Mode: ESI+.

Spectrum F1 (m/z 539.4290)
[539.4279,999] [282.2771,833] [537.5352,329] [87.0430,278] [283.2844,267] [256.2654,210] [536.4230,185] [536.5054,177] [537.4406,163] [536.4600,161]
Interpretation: Best ion formula, uncertain: C30H60NaO6+. This ion alone may not settle the call. Some main peaks are unassigned, so the spectrum may be mixed. Eluted at 9.2 min.

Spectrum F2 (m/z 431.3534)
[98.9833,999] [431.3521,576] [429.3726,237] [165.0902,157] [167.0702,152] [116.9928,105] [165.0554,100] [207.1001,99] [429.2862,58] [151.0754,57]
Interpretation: Composition C28H47O3+; not identified further. This scan alone may not settle the call. Some main peaks are unassigned, so the spectrum may be mixed. Eluted at 9.2 min.

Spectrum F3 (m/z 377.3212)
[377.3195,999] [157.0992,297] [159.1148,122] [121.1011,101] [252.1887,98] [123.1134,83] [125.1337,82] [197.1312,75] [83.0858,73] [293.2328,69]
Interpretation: Best ion formula, uncertain: C28H41+. This scan alone may not settle the call. Eluted at 9.2 min.

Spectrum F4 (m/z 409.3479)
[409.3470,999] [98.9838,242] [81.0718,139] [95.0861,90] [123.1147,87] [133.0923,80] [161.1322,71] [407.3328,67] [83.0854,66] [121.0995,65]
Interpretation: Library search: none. Formula: undetermined. Small ions: 161.1322 C12H17+, 83.0854 C6H11+. Eluted at 9.2 min.

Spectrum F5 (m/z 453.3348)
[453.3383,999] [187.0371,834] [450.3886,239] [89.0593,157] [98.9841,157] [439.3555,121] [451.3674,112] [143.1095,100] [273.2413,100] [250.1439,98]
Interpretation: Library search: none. Formula: undetermined. Small ions: 89.0593 C4H9O2+. Eluted at 9.2 min.

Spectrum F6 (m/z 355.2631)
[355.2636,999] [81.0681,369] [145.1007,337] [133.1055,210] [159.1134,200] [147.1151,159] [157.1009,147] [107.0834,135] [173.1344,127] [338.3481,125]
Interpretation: Best ion formula, uncertain: C24H35O2+. Eluted at 9.2 min.

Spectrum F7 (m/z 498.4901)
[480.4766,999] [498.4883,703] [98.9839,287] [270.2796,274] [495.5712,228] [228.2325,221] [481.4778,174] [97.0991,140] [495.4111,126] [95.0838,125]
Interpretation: Ion C31H64NO3+, likely [M+H]+ of C31H63NO3; structure open. Eluted at 9.2 min.

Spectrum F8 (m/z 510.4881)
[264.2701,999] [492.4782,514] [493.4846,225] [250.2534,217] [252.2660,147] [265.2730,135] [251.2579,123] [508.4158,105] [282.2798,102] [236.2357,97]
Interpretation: Composition C32H64NO3+; not identified further. This scan alone may not settle the call. Eluted at 9.2 min.

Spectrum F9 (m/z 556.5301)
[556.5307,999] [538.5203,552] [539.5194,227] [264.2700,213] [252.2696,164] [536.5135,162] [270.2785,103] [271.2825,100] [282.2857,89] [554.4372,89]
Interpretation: Ion C34H70NO4+, likely [M+H]+ of C34H69NO4; structure open. Eluted at 9.2 min.

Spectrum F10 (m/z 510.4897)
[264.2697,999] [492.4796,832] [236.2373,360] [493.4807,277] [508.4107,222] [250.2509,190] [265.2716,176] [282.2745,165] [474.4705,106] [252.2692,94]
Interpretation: Composition C32H64NO3+; not identified further. This scan alone may not settle the call. Eluted at 9.3 min.

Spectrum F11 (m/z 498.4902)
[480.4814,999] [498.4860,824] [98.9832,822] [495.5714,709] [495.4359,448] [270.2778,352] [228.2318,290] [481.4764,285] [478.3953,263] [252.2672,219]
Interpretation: Composition C31H64NO3+; not identified further. This scan alone may not settle the call. Eluted at 9.3 min.

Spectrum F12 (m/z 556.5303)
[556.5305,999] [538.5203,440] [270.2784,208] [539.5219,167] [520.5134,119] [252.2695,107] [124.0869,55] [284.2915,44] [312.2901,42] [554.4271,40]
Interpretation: Composition C34H70NO4+; not identified further. This scan alone may not settle the call. Eluted at 9.3 min.

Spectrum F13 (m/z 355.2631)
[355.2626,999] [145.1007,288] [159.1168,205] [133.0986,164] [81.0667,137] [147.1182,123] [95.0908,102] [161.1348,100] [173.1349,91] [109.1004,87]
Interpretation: Composition C24H35O2+; not identified further. Eluted at 9.3 min.

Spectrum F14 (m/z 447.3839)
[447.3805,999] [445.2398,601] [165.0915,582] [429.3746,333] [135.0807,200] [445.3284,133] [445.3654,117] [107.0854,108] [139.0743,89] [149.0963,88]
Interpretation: Ion C29H51O3+, likely [M+H]+ of C29H50O3; structure open. Eluted at 9.3 min.

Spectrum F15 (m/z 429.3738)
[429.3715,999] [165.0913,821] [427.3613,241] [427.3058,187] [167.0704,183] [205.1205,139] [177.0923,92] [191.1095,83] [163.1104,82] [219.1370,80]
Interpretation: Composition C29H49O2+; not identified further. This scan alone may not settle the call. Eluted at 9.3 min.

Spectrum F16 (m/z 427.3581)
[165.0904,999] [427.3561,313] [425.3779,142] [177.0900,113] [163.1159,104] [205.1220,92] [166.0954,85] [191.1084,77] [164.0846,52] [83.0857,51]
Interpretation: Ion C29H47O2+, likely [M+H]+ of C29H46O2; structure open. This scan alone may not settle the call. (p = 0.90). Eluted at 9.3 min.
Peak formulas, by exact mass: 427.3561 = precursor | 205.1220 = C13H17O2+ | 177.0900 = C11H13O2+ | 165.0904 = C10H13O2+ | 83.0857 = C6H11+
Chance of each structure for C29H46O2 [M+H]+: CC(C)=CCCC(C)=CCCC(C)CCCC1(C)CCc2c(C)c(O)c(C)c(C)c2O1: 28% | Cc1c(C)c2c(c(C)c1O)CCC(C)(CCCC(C)CC=CC(C)C=CCC(C)C)O2: 16% | C=CC(C(C)CCC=C(C)CCCC(C)C)C1(C)CCc2c(C)c(O)c(C)c(C)c2O1: 5% | other: 51%

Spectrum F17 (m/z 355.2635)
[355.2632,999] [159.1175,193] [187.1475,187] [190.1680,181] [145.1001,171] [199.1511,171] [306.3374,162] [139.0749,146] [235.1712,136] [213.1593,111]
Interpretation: Best ion formula, uncertain: C24H35O2+. Eluted at 9.3 min.

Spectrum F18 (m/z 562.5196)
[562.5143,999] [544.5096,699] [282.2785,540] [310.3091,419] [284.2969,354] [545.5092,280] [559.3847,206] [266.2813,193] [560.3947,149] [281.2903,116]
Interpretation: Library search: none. Candidate ion formulas, none certain: C36H68NO3+, score 0.49. Eluted at 9.3 min.

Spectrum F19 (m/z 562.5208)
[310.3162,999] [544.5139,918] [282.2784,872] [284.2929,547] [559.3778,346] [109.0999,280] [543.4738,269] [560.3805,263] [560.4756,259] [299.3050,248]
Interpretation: Composition C36H68NO3+; not identified further. This scan alone may not settle the call. Eluted at 9.3 min.

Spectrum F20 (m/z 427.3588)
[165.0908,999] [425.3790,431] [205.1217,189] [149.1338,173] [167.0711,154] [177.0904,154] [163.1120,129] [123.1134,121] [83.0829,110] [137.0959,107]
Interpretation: Ion C29H47O2+, likely [M+H]+ of C29H46O2; structure open. This scan alone may not settle the call. (p = 0.87). Eluted at 9.3 min.
Peak formulas, by exact mass: 205.1217 = C13H17O2+ | 177.0904 = C11H13O2+ | 165.0908 = C10H13O2+ | 163.1120 = C11H15O+ | 137.0959 = C9H13O+
Chance of each structure for C29H46O2 [M+H]+: CC(C)=CCCC(C)=CCCC(C)CCCC1(C)CCc2c(C)c(O)c(C)c(C)c2O1: 25% | Cc1c(C)c2c(c(C)c1O)CCC(C)(CCCC(C)CC=CC(C)C=CCC(C)C)O2: 14% | C=CC(C(C)CCC=C(C)CCCC(C)C)C1(C)CCc2c(C)c(O)c(C)c(C)c2O1: 5% | other: 56%

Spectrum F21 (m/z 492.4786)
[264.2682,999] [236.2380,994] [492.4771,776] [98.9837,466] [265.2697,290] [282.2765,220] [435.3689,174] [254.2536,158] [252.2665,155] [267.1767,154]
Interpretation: Composition C32H62NO2+; not identified further. This scan alone may not settle the call. Eluted at 9.3 min.

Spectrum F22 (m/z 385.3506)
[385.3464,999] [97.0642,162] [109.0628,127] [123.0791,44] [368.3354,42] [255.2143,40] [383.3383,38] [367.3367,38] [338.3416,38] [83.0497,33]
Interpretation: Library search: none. Formula: undetermined. Small ions: 97.0642 C6H9O+. Eluted at 9.3 min.

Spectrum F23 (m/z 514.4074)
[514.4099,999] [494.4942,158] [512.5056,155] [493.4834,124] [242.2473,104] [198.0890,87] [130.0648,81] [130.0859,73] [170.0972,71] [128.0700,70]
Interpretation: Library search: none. Formula: undetermined. Small ions: 130.0859 C6H12NO2+, 130.0648 C9H8N+, 128.0700 C6H10NO2+. Eluted at 9.3 min.

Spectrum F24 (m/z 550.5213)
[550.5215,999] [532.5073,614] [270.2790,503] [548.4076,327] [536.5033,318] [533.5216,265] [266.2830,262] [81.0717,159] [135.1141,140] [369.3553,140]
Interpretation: Composition C35H68NO3+; not identified further. This scan alone may not settle the call. Eluted at 9.3 min.

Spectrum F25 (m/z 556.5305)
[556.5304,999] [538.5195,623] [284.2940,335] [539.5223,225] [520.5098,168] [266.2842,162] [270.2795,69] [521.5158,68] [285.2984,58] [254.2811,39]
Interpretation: Likely the lipid Cer 34:0;O3 (C34H69NO4, [M+H]+). (p = 0.86). Eluted at 9.4 min.
Peak formulas, by exact mass: 556.5304 = precursor | 538.5195 = C34H68NO3+ loss of H2O | 284.2940 = C18H38NO+ | 270.2795 = C17H36NO+ | 266.2842 = C18H36N+

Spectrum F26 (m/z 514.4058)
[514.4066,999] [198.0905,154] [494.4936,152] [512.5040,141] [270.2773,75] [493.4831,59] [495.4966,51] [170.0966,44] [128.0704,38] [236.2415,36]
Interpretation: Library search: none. Formula: undetermined. Small ions: 170.0966 C12H12N+, 128.0704 C6H10NO2+. Eluted at 9.4 min.

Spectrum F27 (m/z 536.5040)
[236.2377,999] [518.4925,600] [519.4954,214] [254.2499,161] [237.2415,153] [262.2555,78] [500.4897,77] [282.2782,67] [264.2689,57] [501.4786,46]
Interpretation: Ion C34H66NO3+, likely [M+H]+ of C34H65NO3; structure open. This scan alone may not settle the call. (p = 0.90). Eluted at 9.4 min.
Peak formulas, by exact mass: 518.4925 = C34H64NO2+ loss of H2O | 282.2782 = C18H36NO+ | 264.2689 = C18H34N+ | 236.2377 = C16H30N+

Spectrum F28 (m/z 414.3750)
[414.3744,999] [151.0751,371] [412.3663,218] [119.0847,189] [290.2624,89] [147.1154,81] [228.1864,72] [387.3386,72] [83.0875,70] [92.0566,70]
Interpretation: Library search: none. Formula: undetermined. Small ions: 151.0751 C9H11O2+, 119.0847 C9H11+. Eluted at 9.4 min.

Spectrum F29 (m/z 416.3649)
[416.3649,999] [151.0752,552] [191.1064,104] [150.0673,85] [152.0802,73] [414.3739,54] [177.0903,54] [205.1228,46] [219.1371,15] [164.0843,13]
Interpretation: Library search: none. Candidate ion formulas, none certain: C24H51NO2P+, score 0.13. Small ions: 151.0752 C9H11O2+. Eluted at 9.4 min.

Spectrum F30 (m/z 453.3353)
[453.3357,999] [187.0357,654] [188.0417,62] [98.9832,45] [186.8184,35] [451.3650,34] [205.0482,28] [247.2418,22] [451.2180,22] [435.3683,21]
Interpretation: Best ion formula, uncertain: C30H45O3+. This scan alone may not settle the call. Eluted at 9.4 min.

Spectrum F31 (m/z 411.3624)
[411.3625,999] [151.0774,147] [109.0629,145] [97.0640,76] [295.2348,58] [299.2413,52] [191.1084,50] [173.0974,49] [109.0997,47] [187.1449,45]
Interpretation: Best ion formula, uncertain: C29H47O+. This scan alone may not settle the call. Eluted at 9.4 min.

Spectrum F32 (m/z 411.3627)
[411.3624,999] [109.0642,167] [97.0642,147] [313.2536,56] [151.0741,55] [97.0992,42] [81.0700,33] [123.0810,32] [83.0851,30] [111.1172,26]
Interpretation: Ion C29H47O+, likely [M+H]+ of C29H46O; structure open. This scan alone may not settle the call. (p = 0.75). Eluted at 9.4 min.
Peak formulas, by exact mass: 411.3624 = precursor | 123.0810 = C8H11O+ | 111.1172 = C8H15+ | 109.0642 = C7H9O+ | 97.0642 = C6H9O+ | 83.0851 = C6H11+ | 81.0700 = C6H9+
Chance of each structure for C29H46O [M+H]+: Stigmasta-4,22-dien-3-one, CCC(C=CC(C)C1CCC2C3CCC4=CC(=O)CCC4(C)C3CCC12C)C(C)C: 16% | C=C(CCC(C)C1CCC2C3CCC4=CC(=O)CCC4(C)C3CCC12C)C(C)(C)C: 4% | CCC(=CCC(C)C)C(C)C1CCC2C3CCC4=CC(=O)CCC4(C)C3CCC12C: 4% | other: 76%

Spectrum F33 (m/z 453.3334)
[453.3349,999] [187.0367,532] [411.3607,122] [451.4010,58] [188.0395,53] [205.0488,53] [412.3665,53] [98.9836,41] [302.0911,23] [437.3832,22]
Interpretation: Best ion formula, uncertain: C23H50O6P+. This scan alone may not settle the call. (p = 0.73). Eluted at 9.4 min.
Peak formulas, by exact mass: 453.3349 = precursor | 187.0367 = C4H12O6P+ | 98.9836 = H4O4P+
Chance of each structure for C23H49O6P [M+H]+: 2,3-dihydroxypropyl icosyl hydrogen phosphate, CCCCCCCCCCCCCCCCCCCCOP(=O)(O)OCC(O)CO: 28% | other: 72%

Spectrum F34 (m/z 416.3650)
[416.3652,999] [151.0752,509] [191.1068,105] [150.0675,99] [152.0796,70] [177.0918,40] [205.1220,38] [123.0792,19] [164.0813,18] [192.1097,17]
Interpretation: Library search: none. Candidate ion formulas, none certain: C24H51NO2P+, score 0.09. Small ions: 151.0752 C9H11O2+. Eluted at 9.4 min.

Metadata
Source: Homo sapiens
Mass spectrometer: maXis
Study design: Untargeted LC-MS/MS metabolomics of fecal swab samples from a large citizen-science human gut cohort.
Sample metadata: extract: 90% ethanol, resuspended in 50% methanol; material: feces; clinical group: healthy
Title: AmericanGut3K dataset
